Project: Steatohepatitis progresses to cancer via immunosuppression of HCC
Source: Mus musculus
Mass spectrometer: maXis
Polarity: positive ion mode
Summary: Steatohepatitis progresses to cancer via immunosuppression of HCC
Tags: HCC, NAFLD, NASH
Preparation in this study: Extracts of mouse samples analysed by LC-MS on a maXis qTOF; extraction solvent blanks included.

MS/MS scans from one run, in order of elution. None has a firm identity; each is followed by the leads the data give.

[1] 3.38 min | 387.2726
m/z 121.064 intensiteit 2
m/z 131.084 intensiteit 2
m/z 139.110 intensiteit 3
m/z 149.060 intensiteit 3
m/z 178.119 intensiteit 6
m/z 205.098 intensiteit 2
m/z 205.131 intensiteit 100 (C10H18N2NaO+)
m/z 206.135 intensiteit 11
m/z 217.106 intensiteit 3
m/z 220.133 intensiteit 25 (C13H18NO2+)
m/z 221.133 intensiteit 4
m/z 223.143 intensiteit 3
m/z 237.124 intensiteit 2
m/z 237.158 intensiteit 22 (C11H22N2NaO2+)
m/z 238.156 intensiteit 6 (C15H21NNa+)
m/z 281.122 intensiteit 3
m/z 313.758 intensiteit 2
m/z 373.086 intensiteit 2
m/z 385.037 intensiteit 3
m/z 385.148 intensiteit 8
m/z 385.211 intensiteit 42
m/z 385.346 intensiteit 3
Which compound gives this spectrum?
Composition C20H36N4NaO2+; not identified further. A better scan would help confirm this.

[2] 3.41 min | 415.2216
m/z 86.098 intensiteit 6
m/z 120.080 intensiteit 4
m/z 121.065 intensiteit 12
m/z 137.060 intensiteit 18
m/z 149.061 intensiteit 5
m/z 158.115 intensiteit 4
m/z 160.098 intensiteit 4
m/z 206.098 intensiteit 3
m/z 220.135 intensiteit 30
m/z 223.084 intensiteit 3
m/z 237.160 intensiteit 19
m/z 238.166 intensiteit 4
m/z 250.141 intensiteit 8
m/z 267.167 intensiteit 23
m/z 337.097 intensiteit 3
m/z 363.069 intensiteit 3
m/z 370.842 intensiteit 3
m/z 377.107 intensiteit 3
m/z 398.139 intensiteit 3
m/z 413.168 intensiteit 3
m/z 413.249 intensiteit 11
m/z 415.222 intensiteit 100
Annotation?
Composition C23H31N2O5+; not identified further. A better scan would help confirm this.

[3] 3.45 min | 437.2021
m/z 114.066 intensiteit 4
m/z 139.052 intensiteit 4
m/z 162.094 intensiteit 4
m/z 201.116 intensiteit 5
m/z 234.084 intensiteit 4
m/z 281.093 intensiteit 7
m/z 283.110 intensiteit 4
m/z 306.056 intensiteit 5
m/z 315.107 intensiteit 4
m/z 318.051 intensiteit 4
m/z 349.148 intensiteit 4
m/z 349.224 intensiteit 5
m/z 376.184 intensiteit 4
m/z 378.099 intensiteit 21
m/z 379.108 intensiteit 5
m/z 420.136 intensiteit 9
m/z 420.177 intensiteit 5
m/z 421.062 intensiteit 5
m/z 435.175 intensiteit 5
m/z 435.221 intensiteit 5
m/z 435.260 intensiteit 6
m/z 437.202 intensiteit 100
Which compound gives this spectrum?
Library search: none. No confident formula. Precursor loses NH3 to 420.177. Fragments with one fitting formula: 114.066 C4H8N3O+.

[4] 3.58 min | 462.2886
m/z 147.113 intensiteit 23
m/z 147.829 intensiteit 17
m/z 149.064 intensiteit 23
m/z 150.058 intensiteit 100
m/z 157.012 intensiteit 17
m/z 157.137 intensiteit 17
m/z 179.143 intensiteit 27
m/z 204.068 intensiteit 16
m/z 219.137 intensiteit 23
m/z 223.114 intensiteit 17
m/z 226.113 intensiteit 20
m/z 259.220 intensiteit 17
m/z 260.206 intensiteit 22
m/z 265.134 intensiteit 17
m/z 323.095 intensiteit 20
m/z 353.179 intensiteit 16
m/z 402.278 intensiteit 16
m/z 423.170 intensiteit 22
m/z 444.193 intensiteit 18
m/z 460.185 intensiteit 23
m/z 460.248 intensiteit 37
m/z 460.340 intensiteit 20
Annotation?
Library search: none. No confident formula. Fragments with one fitting formula: 147.113 C6H15N2O2+.

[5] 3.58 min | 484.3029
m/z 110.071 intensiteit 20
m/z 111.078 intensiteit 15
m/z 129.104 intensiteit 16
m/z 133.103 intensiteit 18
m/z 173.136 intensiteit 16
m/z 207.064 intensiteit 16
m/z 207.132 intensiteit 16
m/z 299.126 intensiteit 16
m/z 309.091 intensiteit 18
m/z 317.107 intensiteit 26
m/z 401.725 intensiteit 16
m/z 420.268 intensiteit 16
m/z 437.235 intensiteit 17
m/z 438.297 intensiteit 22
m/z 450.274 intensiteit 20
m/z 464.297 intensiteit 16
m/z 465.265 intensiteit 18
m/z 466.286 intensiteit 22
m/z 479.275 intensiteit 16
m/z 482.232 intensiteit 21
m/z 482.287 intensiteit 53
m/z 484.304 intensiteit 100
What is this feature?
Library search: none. No confident formula. Precursor loses HF to 464.297, CH2O2 to 438.297. Fragments with one fitting formula: 110.071 C5H8N3+. Commonly read as 110.071 (histidine immonium), though other structures fit.

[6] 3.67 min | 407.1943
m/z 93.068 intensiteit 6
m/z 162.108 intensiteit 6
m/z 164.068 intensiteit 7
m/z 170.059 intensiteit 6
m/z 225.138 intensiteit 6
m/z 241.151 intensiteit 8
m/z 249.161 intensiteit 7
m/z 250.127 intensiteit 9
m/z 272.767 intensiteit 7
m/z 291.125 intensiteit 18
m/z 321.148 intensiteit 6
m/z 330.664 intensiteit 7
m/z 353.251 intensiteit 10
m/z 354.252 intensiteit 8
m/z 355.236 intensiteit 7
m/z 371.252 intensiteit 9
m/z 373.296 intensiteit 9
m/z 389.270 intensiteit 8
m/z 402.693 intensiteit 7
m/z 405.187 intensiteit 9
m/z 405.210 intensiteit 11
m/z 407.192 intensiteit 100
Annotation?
Composition C22H28N2NaO4+; not identified further. This ion alone may not settle the call.

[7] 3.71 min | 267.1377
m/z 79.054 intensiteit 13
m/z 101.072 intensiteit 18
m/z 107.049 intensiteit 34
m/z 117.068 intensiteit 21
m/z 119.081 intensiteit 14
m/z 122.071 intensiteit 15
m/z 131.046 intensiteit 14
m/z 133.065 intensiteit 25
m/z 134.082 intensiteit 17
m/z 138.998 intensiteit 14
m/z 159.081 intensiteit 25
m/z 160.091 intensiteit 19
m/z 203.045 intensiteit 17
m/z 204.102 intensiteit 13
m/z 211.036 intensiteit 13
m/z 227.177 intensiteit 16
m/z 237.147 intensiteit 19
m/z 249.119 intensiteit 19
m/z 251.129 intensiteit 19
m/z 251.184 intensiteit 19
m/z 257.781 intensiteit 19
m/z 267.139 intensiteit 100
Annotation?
Ion formula probably C18H19O2+. Some main peaks are unassigned, so the spectrum may be mixed.

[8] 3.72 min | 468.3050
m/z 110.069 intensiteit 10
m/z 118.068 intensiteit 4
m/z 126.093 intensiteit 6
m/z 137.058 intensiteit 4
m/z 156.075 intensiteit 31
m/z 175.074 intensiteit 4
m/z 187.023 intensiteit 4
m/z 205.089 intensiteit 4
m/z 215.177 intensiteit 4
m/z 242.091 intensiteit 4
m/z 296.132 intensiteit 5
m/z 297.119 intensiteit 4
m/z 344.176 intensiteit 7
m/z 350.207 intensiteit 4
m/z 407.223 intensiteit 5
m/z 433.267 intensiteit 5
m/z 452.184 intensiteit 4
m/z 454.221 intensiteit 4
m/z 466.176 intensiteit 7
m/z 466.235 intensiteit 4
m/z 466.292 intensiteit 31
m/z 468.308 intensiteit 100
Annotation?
Ion formula probably C24H42N3O6+. A better scan would help confirm this.

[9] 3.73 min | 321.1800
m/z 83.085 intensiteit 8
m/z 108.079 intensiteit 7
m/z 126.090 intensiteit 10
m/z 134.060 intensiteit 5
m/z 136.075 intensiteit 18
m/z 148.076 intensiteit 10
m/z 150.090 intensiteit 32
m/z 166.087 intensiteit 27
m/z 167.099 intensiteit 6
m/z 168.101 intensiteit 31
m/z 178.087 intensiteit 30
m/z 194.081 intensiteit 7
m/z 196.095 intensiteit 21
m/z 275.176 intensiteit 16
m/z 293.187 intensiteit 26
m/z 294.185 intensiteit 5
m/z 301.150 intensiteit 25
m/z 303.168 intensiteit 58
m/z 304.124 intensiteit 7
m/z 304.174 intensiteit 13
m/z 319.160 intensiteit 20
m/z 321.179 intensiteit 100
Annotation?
Ion formula probably C17H25N2O4+. A better scan would help confirm this.

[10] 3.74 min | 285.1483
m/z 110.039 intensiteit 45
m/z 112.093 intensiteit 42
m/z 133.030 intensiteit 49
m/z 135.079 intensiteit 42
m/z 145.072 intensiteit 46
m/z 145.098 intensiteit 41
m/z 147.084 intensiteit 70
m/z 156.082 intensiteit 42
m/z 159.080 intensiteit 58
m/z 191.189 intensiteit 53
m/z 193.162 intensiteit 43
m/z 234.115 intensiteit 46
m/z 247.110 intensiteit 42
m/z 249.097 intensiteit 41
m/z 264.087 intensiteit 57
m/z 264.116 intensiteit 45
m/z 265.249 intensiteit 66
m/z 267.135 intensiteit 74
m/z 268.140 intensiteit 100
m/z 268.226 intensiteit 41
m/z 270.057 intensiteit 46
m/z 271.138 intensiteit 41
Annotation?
Composition C18H21O3+; not identified further. A better scan would help confirm this.

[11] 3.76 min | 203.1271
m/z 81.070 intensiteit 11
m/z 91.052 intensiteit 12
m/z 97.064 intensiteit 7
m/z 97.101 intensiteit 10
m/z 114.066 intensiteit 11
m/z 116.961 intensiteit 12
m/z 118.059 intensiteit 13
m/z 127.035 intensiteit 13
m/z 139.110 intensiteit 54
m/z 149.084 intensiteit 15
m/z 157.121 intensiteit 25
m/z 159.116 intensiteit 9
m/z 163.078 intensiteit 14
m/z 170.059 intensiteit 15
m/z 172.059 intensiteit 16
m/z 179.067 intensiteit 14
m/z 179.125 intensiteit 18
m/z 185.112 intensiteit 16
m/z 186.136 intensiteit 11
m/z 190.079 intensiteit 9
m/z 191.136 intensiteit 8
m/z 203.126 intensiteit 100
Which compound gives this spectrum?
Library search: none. No confident formula. Precursor loses CH2O2 to 157.121, CH2O2 + H2O to 139.110. Fragments with one fitting formula: 114.066 C4H8N3O+, 97.101 C7H13+, 81.070 C6H9+.

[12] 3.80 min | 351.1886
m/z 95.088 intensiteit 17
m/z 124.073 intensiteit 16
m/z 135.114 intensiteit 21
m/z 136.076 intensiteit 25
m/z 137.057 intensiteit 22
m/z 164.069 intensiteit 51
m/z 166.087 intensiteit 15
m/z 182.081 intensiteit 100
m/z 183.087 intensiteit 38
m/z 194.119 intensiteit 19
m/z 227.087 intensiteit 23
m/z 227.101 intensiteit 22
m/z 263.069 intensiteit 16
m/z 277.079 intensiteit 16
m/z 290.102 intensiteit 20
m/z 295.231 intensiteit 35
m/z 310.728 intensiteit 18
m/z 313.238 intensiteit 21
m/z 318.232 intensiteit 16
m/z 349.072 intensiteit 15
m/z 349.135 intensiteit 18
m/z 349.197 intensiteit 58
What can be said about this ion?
Ion formula probably C16H28N2NaO5+.

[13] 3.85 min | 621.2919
m/z 148.001 intensiteit 20
m/z 164.073 intensiteit 27
m/z 173.093 intensiteit 24
m/z 271.143 intensiteit 21 (C16H19N2O2+)
m/z 287.141 intensiteit 32 (C19H17N3+•)
m/z 311.145 intensiteit 65 (C11H23N2O8+)
m/z 312.138 intensiteit 35 (C22H18NO+)
m/z 313.153 intensiteit 40 (C15H23NO6+•)
m/z 339.129 intensiteit 23 (C14H19N4O6+)
m/z 452.220 intensiteit 40
m/z 485.246 intensiteit 23
m/z 502.255 intensiteit 19 (C26H36N3O7+)
m/z 520.276 intensiteit 27
m/z 521.271 intensiteit 33
m/z 577.299 intensiteit 69
m/z 578.318 intensiteit 19
m/z 579.314 intensiteit 20
m/z 603.230 intensiteit 20
m/z 603.279 intensiteit 53 (C33H39N4O7+)
m/z 604.273 intensiteit 28
m/z 619.269 intensiteit 20
m/z 621.295 intensiteit 100 (C33H41N4O8+ (precursor))
What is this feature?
Likely formula C33H40N4O8 ([M+H]+, ion C33H41N4O8+). Likely class: Tetrapyrroles and derivatives. A better scan would help confirm this.

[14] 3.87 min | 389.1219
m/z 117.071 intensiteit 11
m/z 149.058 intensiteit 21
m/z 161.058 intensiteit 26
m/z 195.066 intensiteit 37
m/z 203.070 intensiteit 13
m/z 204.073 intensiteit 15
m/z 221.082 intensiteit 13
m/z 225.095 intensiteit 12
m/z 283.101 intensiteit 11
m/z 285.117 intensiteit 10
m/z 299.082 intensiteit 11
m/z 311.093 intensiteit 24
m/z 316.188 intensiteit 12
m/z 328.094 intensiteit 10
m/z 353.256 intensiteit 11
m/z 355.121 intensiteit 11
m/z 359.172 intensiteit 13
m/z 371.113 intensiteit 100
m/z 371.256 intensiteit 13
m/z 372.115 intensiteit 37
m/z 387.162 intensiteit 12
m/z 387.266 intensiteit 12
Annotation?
Ion formula probably C20H21O8+.

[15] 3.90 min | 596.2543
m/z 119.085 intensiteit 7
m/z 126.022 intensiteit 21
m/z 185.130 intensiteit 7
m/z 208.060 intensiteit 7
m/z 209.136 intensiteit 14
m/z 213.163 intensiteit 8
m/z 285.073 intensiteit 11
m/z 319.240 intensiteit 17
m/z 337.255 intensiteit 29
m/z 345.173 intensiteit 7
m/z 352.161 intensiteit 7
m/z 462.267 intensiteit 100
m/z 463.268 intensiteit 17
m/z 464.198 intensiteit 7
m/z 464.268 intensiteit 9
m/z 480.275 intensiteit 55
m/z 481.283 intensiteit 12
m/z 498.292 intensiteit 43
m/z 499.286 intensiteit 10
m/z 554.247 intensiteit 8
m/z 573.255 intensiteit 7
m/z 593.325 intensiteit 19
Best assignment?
Composition C26H46NO10S2+; not identified further.

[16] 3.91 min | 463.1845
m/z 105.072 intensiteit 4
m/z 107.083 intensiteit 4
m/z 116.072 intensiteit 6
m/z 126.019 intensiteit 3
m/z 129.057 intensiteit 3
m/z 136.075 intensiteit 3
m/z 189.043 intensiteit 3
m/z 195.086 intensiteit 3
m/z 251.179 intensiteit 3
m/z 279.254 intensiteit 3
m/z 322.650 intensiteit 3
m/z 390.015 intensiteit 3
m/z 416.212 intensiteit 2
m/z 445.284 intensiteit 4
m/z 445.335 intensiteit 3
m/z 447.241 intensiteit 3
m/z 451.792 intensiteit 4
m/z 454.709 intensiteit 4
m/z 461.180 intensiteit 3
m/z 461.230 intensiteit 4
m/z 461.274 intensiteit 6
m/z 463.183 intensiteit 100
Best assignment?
Ion formula probably C24H28N2NaO6+. This ion alone may not settle the call.

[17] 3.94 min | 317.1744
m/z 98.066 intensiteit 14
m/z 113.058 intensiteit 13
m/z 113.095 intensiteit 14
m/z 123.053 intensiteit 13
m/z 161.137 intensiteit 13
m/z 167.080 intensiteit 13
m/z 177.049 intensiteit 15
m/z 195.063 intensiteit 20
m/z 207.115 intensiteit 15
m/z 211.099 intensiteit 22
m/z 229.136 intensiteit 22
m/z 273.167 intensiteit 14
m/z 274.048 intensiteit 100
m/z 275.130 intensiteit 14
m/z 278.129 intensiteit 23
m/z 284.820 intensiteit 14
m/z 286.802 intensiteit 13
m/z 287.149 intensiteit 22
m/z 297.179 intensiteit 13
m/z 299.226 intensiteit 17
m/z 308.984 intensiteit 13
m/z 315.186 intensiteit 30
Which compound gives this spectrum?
Composition C19H25O4+; not identified further. A better scan would help confirm this.

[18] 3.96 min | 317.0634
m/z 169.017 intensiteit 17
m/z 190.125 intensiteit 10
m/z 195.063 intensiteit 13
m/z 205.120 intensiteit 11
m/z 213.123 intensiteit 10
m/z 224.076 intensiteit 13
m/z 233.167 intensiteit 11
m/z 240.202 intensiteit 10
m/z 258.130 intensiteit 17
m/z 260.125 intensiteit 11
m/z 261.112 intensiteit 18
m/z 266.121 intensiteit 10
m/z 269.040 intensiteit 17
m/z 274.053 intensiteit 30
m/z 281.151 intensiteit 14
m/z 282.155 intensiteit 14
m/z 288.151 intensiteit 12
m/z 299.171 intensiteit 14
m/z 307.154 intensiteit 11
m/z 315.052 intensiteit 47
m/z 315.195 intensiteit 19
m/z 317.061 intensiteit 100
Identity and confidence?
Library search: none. No confident formula.

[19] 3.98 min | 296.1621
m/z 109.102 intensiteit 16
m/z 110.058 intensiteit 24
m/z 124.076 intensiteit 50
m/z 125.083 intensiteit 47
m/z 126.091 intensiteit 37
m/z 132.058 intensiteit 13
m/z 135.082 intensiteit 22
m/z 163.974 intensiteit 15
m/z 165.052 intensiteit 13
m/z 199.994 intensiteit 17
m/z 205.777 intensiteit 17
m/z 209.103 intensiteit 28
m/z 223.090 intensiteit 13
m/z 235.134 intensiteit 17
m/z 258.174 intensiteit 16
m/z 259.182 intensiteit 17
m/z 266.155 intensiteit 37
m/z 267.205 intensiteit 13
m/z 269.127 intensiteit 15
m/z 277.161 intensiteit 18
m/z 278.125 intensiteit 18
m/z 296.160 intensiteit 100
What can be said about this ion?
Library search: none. No confident formula. Fragments with one fitting formula: 124.076 C7H10NO+.

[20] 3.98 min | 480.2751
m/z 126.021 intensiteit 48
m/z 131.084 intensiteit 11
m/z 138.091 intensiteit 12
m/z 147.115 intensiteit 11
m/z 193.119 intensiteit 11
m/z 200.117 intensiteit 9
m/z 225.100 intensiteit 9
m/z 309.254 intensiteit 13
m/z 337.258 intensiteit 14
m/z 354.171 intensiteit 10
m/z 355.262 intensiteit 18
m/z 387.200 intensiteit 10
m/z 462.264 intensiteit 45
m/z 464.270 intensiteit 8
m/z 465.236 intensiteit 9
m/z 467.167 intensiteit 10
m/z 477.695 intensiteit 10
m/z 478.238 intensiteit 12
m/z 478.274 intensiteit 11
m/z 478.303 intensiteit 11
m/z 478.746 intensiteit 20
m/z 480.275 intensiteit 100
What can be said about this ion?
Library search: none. No confident formula. Precursor loses H2O to 462.264. Fragments with one fitting formula: 138.091 C8H12NO+.

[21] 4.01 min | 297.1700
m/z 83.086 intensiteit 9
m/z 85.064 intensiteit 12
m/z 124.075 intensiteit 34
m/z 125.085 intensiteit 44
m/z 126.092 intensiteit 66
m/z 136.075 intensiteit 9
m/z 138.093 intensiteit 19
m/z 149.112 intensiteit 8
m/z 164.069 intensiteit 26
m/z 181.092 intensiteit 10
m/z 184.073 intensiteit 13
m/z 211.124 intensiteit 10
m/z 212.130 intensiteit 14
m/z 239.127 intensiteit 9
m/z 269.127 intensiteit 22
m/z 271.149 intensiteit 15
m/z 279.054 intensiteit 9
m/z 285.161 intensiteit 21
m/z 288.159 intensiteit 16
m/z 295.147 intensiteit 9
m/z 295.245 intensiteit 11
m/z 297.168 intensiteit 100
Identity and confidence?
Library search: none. No confident formula. Fragments with one fitting formula: 126.092 C7H12NO+, 124.075 C7H10NO+, 83.086 C6H11+.

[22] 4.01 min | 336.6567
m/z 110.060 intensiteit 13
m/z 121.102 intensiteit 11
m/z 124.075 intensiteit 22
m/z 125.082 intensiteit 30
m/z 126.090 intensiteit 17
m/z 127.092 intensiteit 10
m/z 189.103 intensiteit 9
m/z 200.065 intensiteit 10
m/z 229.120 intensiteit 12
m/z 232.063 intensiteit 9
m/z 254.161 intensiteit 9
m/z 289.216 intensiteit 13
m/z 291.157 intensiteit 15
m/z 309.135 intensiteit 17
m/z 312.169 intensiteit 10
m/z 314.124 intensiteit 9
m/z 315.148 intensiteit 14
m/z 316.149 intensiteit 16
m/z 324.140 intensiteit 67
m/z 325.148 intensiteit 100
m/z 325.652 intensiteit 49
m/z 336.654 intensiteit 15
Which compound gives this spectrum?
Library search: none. No confident formula. Fragments with one fitting formula: 125.082 C5H9N4+, 110.060 C6H8NO+.
